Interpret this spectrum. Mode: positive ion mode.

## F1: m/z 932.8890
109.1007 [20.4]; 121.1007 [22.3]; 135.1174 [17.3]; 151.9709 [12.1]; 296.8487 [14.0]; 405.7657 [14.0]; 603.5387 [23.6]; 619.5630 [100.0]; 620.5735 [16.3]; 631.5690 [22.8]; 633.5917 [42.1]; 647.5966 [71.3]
Best ion formula, uncertain: C60H116NO5+. The selected precursor is its M+2 isotope peak. The spectrum may be mixed. RT = 1301 s Collision energy 30.

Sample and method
Organism or sample type: Caenorhabditis elegans
Instrument: Thermo Orbitrap ID-X Tribrid
Study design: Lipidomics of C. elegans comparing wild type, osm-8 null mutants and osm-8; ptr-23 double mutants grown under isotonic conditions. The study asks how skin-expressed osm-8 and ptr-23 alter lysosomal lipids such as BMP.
Method: positive mode lipidomics, C18
Material: whole worms (day 1 adults)
Time: day 1 adult
Genotype: osm-8(dr170) mutant
Medium: NGM plates with OP50, 51 mM NaCl
Project: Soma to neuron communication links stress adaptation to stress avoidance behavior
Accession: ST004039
